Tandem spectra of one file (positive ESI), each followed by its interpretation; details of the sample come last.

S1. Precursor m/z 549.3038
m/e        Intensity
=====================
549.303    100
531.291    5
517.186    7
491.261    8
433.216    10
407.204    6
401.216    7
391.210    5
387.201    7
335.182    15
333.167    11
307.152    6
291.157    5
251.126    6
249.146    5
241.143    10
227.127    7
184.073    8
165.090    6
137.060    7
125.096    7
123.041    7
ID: Small ions: 125.096 C8H13O+. tR 5.0 min.

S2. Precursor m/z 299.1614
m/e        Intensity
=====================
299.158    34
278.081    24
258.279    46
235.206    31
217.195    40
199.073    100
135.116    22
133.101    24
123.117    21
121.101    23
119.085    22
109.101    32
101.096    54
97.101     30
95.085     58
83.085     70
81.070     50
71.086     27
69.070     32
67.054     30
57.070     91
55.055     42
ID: [M+H]+ of C12H27O6P; best candidate, uncertain: Bis(2-butoxyethyl) hydrogen phosphate, CCCCOCCOP(=O)(O)OCCOCCCC. Likely class: Organic phosphoric acids and derivatives. Estimated probability 0.57. tR 6.4 min.
Assigned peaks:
- 299.158 C12H28O6P+ (precursor)
- 199.073 C6H16O5P+
- 135.116 C10H15+
- 133.101 C10H13+
- 123.117 C9H15+
- 121.101 C9H13+
- 119.085 C9H11+
- 109.101 C8H13+
- 101.096 C6H13O+
- 97.101 C7H13+
- 95.085 C7H11+
- 83.085 C6H11+
- 81.070 C6H9+
- 71.086 C5H11+
- 69.070 C5H9+
- 67.054 C5H7+
- 57.070 C4H9+
- 55.055 C4H7+
Structure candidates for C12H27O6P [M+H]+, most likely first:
- Bis(2-butoxyethyl) hydrogen phosphate, CCCCOCCOP(=O)(O)OCCOCCCC, p=57%
- bis[2-(2-methylpropoxy)ethyl] hydrogen phosphate, CC(C)COCCOP(=O)(O)OCCOCC(C)C, p=3%
- something else, p=40%

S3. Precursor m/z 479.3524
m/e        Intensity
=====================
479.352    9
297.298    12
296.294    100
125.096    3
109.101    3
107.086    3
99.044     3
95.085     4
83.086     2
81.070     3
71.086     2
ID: Ion formula probably C24H51N2O5S+. Estimated probability 0.69. tR 6.3 min.
Assigned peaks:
- 479.352 C24H51N2O5S+ (precursor)
- 296.294 C19H38NO+
Structure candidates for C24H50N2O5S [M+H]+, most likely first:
- CCCCCCCCCCCCCCCC(=O)NCCC[N+](C)(C)CC(O)CS(=O)(=O)[O-], p=44%
- something else, p=56%

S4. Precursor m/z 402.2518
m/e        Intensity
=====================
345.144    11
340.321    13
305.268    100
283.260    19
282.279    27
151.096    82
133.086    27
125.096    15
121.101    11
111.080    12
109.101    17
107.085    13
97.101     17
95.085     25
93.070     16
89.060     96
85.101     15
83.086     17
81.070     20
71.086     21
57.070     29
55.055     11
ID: Ion formula probably C17H40NO7S+. Estimated probability 0.81. tR 6.3 min.
Assigned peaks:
- 305.268 C17H37O4+ (loss of H3NO3S)
- 151.096 C6H15O4+
- 133.086 C6H13O3+
- 125.096 C8H13O+
- 121.101 C9H13+
- 111.080 C7H11O+
- 109.101 C8H13+
- 107.085 C8H11+
- 97.101 C7H13+
- 95.085 C7H11+
- 93.070 C7H9+
- 89.060 C4H9O2+
- 85.101 C6H13+
- 83.086 C6H11+
- 81.070 C6H9+
- 71.086 C5H11+
- 57.070 C4H9+
- 55.055 C4H7+
Structure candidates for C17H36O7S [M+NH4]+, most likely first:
- 2-[2-(2-undecoxyethoxy)ethoxy]ethyl hydrogen sulfate, CCCCCCCCCCCOCCOCCOCCOS(=O)(=O)O, p=38%
- something else, p=62%

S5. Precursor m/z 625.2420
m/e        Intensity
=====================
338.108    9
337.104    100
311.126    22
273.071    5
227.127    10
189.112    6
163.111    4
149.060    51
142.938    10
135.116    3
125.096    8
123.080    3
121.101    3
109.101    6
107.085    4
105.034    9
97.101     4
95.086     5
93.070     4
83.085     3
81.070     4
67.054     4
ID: Small ions: 125.096 C8H13O+, 109.101 C8H13+. Tentative formulas, best first: C23H42N2NaO16+ (95% of fragment height). tR 6.0 min.

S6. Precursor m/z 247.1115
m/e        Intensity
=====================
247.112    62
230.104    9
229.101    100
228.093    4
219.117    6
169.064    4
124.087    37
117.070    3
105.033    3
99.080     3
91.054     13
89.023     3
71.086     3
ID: Ion C18H15O+, likely [M+H]+ of C18H14O; structure open. Estimated probability 0.84. tR 5.3 min.
Assigned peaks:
- 247.112 C18H15O+ (precursor)
- 229.101 C18H13+ (loss of H2O)
- 219.117 C17H15+ (loss of CO)
- 91.054 C7H7+

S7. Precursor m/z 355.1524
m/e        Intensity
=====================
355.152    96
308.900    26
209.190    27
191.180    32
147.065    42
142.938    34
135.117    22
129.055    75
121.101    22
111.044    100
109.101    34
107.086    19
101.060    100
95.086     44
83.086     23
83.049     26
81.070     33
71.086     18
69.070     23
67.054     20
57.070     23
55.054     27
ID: Small ions: 147.065 C6H11O4+, 135.117 C10H15+, 129.055 C6H9O3+, 121.101 C9H13+, 111.044 C6H7O2+, 109.101 C8H13+, 107.086 C8H11+, 101.060 C5H9O2+, 95.086 C7H11+, 83.086 C6H11+, 83.049 C5H7O+, 81.070 C6H9+, 71.086 C5H11+, 69.070 C5H9+, 67.054 C5H7+, 57.070 C4H9+, 55.054 C4H7+. tR 6.4 min.

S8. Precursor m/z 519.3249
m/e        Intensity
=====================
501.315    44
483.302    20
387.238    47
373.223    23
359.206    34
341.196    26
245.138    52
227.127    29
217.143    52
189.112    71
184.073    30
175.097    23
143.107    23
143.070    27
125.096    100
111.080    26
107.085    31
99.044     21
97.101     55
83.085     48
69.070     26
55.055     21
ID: Losses from the precursor: H2O to 501.315. Small ions: 143.107 C8H15O2+, 143.070 C7H11O3+, 125.096 C8H13O+, 111.080 C7H11O+, 107.085 C8H11+, 99.044 C5H7O2+, 97.101 C7H13+, 83.085 C6H11+, 69.070 C5H9+, 55.055 C4H7+. tR 5.2 min.

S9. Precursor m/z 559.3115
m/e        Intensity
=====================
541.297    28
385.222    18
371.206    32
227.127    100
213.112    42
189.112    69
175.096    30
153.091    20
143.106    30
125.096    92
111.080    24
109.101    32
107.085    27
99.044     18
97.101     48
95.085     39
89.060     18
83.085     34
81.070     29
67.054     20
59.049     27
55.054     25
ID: Ion formula probably C28H52BrN2O4+. This scan alone may not settle the call. Estimated probability 0.88. tR 5.8 min.
Assigned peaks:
- 385.222 C20H38BrN2+
- 371.206 C19H36BrN2+
- 227.127 C12H19O4+
- 213.112 C11H17O4+
- 189.112 C9H17O4+
- 175.096 C8H15O4+
- 153.091 C9H13O2+
- 143.106 C8H15O2+
- 125.096 C8H13O+
- 111.080 C7H11O+
- 109.101 C8H13+
- 107.085 C8H11+
- 99.044 C5H7O2+
- 97.101 C7H13+
- 95.085 C7H11+
- 83.085 C6H11+
- 81.070 C6H9+
- 67.054 C5H7+
- 59.049 C3H7O+
- 55.054 C4H7+

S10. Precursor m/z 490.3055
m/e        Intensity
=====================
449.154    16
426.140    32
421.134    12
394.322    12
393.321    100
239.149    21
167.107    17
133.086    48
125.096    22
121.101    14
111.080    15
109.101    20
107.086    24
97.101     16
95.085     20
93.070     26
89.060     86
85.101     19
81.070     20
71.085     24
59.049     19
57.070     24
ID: Small ions: 167.107 C10H15O2+, 133.086 C6H13O3+, 125.096 C8H13O+, 121.101 C9H13+, 111.080 C7H11O+, 109.101 C8H13+, 107.086 C8H11+, 97.101 C7H13+, 95.085 C7H11+, 93.070 C7H9+, 89.060 C4H9O2+, 85.101 C6H13+, 81.070 C6H9+, 71.085 C5H11+, 59.049 C3H7O+, 57.070 C4H9+. tR 6.4 min.

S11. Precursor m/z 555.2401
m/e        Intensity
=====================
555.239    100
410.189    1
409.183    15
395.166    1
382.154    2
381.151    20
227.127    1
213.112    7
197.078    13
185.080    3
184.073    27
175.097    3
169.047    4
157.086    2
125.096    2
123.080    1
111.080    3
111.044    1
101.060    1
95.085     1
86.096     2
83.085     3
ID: Losses from the precursor: C6H10O4 to 409.183. Small ions: 157.086 C8H13O3+, 125.096 C8H13O+, 123.080 C8H11O+, 111.080 C7H11O+, 86.096 C5H12N+, 83.085 C6H11+. tR 4.8 min.

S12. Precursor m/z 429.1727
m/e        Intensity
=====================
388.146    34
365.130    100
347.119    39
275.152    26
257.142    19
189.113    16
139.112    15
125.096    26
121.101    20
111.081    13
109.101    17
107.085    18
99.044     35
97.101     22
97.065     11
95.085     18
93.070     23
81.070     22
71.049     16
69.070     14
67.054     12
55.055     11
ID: Small ions: 139.112 C9H15O+, 125.096 C8H13O+, 121.101 C9H13+, 111.081 C7H11O+, 109.101 C8H13+, 107.085 C8H11+, 99.044 C5H7O2+, 97.101 C7H13+, 97.065 C6H9O+, 95.085 C7H11+, 93.070 C7H9+, 81.070 C6H9+, 71.049 C4H7O+, 69.070 C5H9+, 67.054 C5H7+, 55.055 C4H7+. tR 5.9 min.

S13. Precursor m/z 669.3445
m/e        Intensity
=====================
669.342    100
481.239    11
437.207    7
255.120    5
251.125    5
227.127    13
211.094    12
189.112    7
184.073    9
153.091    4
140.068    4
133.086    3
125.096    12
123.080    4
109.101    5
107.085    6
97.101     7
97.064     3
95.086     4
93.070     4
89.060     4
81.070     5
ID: Small ions: 153.091 C9H13O2+, 133.086 C6H13O3+, 125.096 C8H13O+, 123.080 C8H11O+, 109.101 C8H13+, 107.085 C8H11+, 97.101 C7H13+, 97.064 C6H9O+, 95.086 C7H11+, 93.070 C7H9+, 89.060 C4H9O2+, 81.070 C6H9+. tR 5.6 min.

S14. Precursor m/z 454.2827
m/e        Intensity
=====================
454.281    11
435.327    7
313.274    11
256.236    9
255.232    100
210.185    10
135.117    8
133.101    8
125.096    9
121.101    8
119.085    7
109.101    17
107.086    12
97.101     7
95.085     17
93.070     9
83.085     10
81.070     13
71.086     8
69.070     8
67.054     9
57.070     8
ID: Small ions: 135.117 C10H15+, 133.101 C10H13+, 125.096 C8H13O+, 121.101 C9H13+, 119.085 C9H11+, 109.101 C8H13+, 107.086 C8H11+, 97.101 C7H13+, 95.085 C7H11+, 93.070 C7H9+, 83.085 C6H11+, 81.070 C6H9+, 71.086 C5H11+, 69.070 C5H9+, 67.054 C5H7+, 57.070 C4H9+. Tentative formulas, best first: C21H44NO7S+ (92% of fragment height). tR 6.3 min.

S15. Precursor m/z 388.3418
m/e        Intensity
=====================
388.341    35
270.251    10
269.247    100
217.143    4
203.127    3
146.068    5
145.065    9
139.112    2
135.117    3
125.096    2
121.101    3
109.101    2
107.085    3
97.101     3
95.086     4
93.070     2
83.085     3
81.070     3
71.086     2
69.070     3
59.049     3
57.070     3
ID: Ion C22H46NO4+, likely [M]+ of C22H46NO4; structure open. Estimated probability 0.87. tR 6.4 min.
Assigned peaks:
- 388.341 C22H46NO4+ (precursor)
- 269.247 C17H33O2+
- 217.143 C11H21O4+

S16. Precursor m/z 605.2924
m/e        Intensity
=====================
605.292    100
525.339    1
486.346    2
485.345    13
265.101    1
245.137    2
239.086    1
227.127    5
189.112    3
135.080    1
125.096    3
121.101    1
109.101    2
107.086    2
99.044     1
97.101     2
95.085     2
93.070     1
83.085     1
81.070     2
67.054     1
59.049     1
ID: Small ions: 135.080 C9H11O+, 125.096 C8H13O+, 121.101 C9H13+, 109.101 C8H13+, 107.086 C8H11+, 99.044 C5H7O2+, 97.101 C7H13+, 95.085 C7H11+, 93.070 C7H9+, 83.085 C6H11+, 81.070 C6H9+, 67.054 C5H7+, 59.049 C3H7O+. tR 6.5 min.

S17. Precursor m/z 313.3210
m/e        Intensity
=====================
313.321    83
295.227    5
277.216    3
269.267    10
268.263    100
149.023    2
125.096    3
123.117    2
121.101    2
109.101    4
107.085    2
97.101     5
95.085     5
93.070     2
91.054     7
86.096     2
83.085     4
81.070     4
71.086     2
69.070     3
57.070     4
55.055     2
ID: [M+H]+ of C19H40N2O; probably N-[3-(dimethylamino)propyl]tetradecanamide, CCCCCCCCCCCCCC(=O)NCCCN(C)C or a near isomer. Likely class: Fatty Acyls. Estimated probability 0.76. tR 5.9 min.
Assigned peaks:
- 313.321 C19H41N2O+ (precursor)
- 268.263 C17H34NO+ (loss of C2H7N)
- 97.101 C7H13+
- 95.085 C7H11+
- 91.054 C7H7+
- 81.070 C6H9+
- 57.070 C4H9+
Structure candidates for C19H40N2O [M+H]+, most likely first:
- N-[3-(dimethylamino)propyl]tetradecanamide, CCCCCCCCCCCCCC(=O)NCCCN(C)C, p=76%
- something else, p=24%

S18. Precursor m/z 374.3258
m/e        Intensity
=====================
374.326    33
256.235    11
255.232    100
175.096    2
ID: [M]+ of C21H44NO4; a weak lead is bis(2-hydroxyethyl)-methyl-(2-tetradecanoyloxyethyl)azanium, CCCCCCCCCCCCCC(=O)OCC[N+](C)(CCO)CCO or something close to it. Estimated probability 0.60. tR 6.2 min.
Assigned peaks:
- 374.326 C21H44NO4+ (precursor)
- 255.232 C16H31O2+
Structure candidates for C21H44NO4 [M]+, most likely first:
- bis(2-hydroxyethyl)-methyl-(2-tetradecanoyloxyethyl)azanium, CCCCCCCCCCCCCC(=O)OCC[N+](C)(CCO)CCO, p=60%
- something else, p=40%

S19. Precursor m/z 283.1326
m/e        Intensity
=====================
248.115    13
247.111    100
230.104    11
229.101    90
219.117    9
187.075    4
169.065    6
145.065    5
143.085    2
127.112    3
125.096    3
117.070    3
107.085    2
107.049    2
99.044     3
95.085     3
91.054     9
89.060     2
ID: Losses from the precursor: 2 H2O to 247.111, 3 H2O to 229.101. Tentative formulas, best first: C18H19O3+ (88% of fragment height). Under C18H19O3+: main product ions: 247.111 C18H15O+, 229.101 C18H13+, 219.117 C17H15+, 187.075 C12H11O2+, 169.065 C12H9O+, 145.065 C10H9O+, 91.054 C7H7+. tR 5.3 min.

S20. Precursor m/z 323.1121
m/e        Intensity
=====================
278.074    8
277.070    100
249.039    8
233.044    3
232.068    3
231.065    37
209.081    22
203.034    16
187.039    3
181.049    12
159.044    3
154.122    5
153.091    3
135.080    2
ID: Ion C16H19O7+, likely [M+H]+ of C16H18O7; structure open. Estimated probability 0.86. tR 4.9 min.
Assigned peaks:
- 277.070 C14H13O6+ (loss of C2H6O)
- 249.039 C12H9O6+ (loss of C4H10O)
- 231.065 C13H11O4+ (loss of C3H8O3)
- 209.081 C11H13O4+
- 203.034 C11H7O4+
- 181.049 C9H9O4+

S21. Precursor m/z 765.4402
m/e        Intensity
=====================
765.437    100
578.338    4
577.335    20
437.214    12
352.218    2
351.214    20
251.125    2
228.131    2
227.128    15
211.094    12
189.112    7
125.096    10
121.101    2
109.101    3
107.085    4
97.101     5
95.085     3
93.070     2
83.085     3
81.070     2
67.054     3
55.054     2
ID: Ion C39H66NaO13+, likely [M+Na]+ of C39H66O13; structure open. Estimated probability 0.81. tR 6.4 min.
Assigned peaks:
- 765.437 C39H66NaO13+ (precursor)
- 437.214 C21H34NaO8+
- 351.214 C18H32NaO5+
- 251.125 C12H20NaO4+
- 227.128 C12H19O4+
- 211.094 C9H16NaO4+
- 189.112 C9H17O4+
- 125.096 C8H13O+
- 121.101 C9H13+
- 109.101 C8H13+
- 107.085 C8H11+
- 97.101 C7H13+
- 95.085 C7H11+
- 93.070 C7H9+
- 83.085 C6H11+
- 81.070 C6H9+
- 67.054 C5H7+
- 55.054 C4H7+

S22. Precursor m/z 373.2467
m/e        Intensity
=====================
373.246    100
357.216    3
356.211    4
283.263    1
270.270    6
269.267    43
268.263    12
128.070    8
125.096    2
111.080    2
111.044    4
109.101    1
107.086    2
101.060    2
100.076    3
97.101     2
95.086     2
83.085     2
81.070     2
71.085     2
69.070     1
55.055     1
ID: Small ions: 128.070 C6H10NO2+, 111.044 C6H7O2+, 100.076 C5H10NO+, 95.086 C7H11+. tR 5.9 min.

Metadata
Source given for the study: built environment
Acquired on: Q Exactive
Preparation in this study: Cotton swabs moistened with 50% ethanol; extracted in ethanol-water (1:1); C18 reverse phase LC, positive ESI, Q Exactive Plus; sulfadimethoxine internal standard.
Setting: research building
Surface location: 2nd floor west lounge
Extract: 50% ethanol
Material: cloth surface swab
Method: C18 positive ESI Q Exactive Plus
Dataset: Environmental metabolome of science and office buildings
